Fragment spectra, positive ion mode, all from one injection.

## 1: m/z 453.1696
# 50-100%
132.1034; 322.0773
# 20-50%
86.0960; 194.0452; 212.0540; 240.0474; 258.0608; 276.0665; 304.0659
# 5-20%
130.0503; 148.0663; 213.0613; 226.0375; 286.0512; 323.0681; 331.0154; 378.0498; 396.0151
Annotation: Low-mass fragments fit 86.0960 C5H12N+. Eluted at 0.6 min.

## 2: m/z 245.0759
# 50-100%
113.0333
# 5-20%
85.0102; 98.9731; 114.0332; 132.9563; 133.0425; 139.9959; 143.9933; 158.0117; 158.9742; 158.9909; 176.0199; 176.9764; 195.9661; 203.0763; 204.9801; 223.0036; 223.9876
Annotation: Best ion formula, uncertain: C9H13N2O6+. Eluted at 0.7 min.
Fragment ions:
- 158.9909 C5H3O6+ (loss of C4H10N2)
- 113.0333 C4H5N2O2+

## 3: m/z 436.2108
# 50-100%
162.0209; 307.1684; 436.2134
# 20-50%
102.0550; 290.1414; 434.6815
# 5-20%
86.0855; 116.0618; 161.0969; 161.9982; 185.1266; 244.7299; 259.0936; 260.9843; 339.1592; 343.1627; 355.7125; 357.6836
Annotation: Precursor loses C5H7NO3 to 307.1684. Low-mass fragments fit 102.0550 C4H8NO2+. Ranked ion formulas (unconfirmed): C18H34N3O7S+ (69% of fragment height). Eluted at 2.2 min.

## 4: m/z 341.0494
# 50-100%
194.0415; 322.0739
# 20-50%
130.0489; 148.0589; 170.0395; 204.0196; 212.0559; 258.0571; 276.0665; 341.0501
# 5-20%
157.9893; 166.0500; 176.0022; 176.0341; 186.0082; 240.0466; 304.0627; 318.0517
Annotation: Low-mass fragments fit 130.0489 C5H8NO3+. Eluted at 0.6 min.

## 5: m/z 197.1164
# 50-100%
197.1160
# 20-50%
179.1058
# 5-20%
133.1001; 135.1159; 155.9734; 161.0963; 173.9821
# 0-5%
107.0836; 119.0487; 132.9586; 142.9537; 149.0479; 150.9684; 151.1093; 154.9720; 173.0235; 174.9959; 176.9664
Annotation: Tentatively Loliolide, CC1(C)CC(O)CC2(C)OC(=O)C=C12 (C11H16O3, [M+H]+). This scan alone may not settle the call. Eluted at 2.2 min.
Fragment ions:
- 197.1160 C11H17O3+ (precursor)
- 179.1058 C11H15O2+ (loss of H2O)
- 135.1159 C10H15+ (loss of CH2O3)
- 133.1001 C10H13+ (loss of CH2O2 + H2O)
- 119.0487 C8H7O+ (loss of C3H10O2)
Possible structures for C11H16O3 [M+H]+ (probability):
- Loliolide, CC1(C)CC(O)CC2(C)OC(=O)C=C12, p=52%
- not listed, p=48%

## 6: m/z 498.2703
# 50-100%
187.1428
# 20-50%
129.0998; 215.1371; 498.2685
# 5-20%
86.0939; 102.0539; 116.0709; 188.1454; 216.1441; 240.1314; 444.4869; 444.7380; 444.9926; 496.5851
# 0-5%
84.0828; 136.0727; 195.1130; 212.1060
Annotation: Low-mass fragments fit 116.0709 C5H10NO2+, 102.0539 C4H8NO2+. Eluted at 1.9 min.

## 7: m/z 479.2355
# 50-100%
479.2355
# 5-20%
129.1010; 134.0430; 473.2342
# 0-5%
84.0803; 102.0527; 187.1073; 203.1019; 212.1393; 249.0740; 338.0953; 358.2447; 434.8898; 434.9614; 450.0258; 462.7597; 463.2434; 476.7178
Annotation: Low-mass fragments fit 84.0803 C5H10N+. Eluted at 1.5 min.

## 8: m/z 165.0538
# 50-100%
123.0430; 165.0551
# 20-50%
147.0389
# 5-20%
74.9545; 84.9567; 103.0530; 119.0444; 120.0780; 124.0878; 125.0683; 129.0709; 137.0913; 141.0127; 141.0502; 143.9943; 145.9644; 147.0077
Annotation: Precursor loses C2H2O to 123.0430. Low-mass fragments fit 103.0530 C8H7+. Eluted at 0.5 min.

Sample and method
Species: Mus musculus
Acquired on: maXis
Project: CalTech murine model autism study
Keywords: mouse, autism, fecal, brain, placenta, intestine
